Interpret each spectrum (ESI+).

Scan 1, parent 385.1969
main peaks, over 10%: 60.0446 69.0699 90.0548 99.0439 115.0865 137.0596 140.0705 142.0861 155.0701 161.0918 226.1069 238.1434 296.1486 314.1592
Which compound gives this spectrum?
Best ion formula, uncertain: C18H29N2O7+. Another ion of the same compound would help confirm this. RT 144 s.
Peak assignments: 60.0446 C2H6NO+ | 69.0699 C5H9+ | 90.0548 C3H8NO2+ | 99.0439 C5H7O2+ | 115.0865 C5H11N2O+ | 137.0596 C8H9O2+ | 140.0705 C7H10NO2+ | 142.0861 C7H12NO2+ | 155.0701 C8H11O3+ | 161.0918 C6H13N2O3+ | 226.1069 C11H16NO4+ | 238.1434 C13H20NO3+ | 296.1486 C15H22NO5+ (loss of C3H7NO2) | 314.1592 C15H24NO6+ (loss of C3H5NO)

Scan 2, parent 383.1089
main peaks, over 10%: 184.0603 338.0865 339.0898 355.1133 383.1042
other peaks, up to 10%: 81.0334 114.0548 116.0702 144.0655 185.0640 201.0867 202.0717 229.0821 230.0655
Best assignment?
Neutral losses: CO to 355.1133, CH3NO to 338.0865. By mass alone: 81.0334 C5H5O+. Tentative formulas, best first: C16H19N2O9+ (score 0.26, explains 87%). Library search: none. RT 151 s.

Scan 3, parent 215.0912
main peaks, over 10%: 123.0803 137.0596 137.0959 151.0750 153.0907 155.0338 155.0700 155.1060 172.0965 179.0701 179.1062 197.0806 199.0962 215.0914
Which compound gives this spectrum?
Likely formula C10H14O5 ([M+H]+, ion C10H15O5+). RT 157 s.
Peak assignments: 123.0803 C8H11O+ (loss of C2H4O4) | 137.0596 C8H9O2+ (loss of C2H6O3) | 137.0959 C9H13O+ (loss of CH2O4) | 151.0750 C9H11O2+ (loss of CH2O2 + H2O) | 153.0907 C9H13O2+ (loss of CH2O3) | 155.0338 C7H7O4+ (loss of C3H8O) | 155.0700 C8H11O3+ (loss of C2H4O2) | 179.0701 C10H11O3+ (loss of 2 H2O) | 197.0806 C10H13O4+ (loss of H2O) | 215.0914 C10H15O5+ precursor

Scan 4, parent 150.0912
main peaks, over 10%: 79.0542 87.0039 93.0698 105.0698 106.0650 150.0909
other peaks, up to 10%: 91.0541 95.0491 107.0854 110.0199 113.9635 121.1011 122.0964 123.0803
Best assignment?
Composition C9H12NO+; not identified further. RT 166 s.
Peak assignments: 79.0542 C6H7+ (loss of C3H5NO) | 91.0541 C7H7+ (loss of C2H5NO) | 93.0698 C7H9+ (loss of C2H3NO) | 95.0491 C6H7O+ (loss of C3H5N) | 105.0698 C8H9+ (loss of CH3NO) | 106.0650 C7H8N+ (loss of C2H4O) | 107.0854 C8H11+ (loss of HNCO) | 122.0964 C8H12N+ (loss of CO) | 123.0803 C8H11O+ (loss of HCN) | 150.0909 C9H12NO+ precursor

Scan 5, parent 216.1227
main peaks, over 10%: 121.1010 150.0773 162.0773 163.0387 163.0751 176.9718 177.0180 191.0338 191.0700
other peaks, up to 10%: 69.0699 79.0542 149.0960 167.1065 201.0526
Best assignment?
Best ion formula, uncertain: C10H18NO4+. RT 166 s.

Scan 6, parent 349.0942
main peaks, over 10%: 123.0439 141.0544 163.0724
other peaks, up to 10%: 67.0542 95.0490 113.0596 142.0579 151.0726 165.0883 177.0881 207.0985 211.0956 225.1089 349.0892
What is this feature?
By mass alone: 141.0544 C7H9O3+, 123.0439 C7H7O2+, 113.0596 C6H9O2+, 95.0490 C6H7O+. No confident formula. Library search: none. RT 179 s.

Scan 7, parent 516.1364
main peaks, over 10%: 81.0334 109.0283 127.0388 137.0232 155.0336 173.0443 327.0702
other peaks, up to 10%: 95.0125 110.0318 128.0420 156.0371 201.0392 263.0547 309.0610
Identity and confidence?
Likely formula C21H22O14 ([M+NH4]+, ion C21H26NO14+). RT 182 s.
Peak assignments: 81.0334 C5H5O+ | 95.0125 C5H3O2+ | 109.0283 C6H5O2+ | 127.0388 C6H7O3+ | 137.0232 C7H5O3+ | 155.0336 C7H7O4+ | 173.0443 C7H9O5+ | 201.0392 C8H9O6+ | 263.0547 C13H11O6+ | 309.0610 C14H13O8+ | 327.0702 C14H15O9+

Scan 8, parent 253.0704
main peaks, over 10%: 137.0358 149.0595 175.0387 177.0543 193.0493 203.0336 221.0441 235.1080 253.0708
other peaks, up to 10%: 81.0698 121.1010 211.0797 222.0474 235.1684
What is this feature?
Likely formula C12H12O6 ([M+H]+, ion C12H13O6+). RT 184 s.
Peak assignments: 81.0698 C6H9+ | 121.1010 C9H13+ | 149.0595 C9H9O2+ | 175.0387 C10H7O3+ (loss of C2H6O3) | 177.0543 C10H9O3+ (loss of C2H4O3) | 193.0493 C10H9O4+ (loss of C2H4O2) | 203.0336 C11H7O4+ (loss of CH6O2) | 221.0441 C11H9O5+ (loss of CH4O) | 253.0708 C12H13O6+ precursor

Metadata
Organism or sample type: Alternaria
Acquired on: Q Exactive
Method: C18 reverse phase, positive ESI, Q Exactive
Extract: ethyl acetate
Material: fungal culture extract
Time: 3 weeks
Project: Chemical and Genetic Fungal Diversity
Accession: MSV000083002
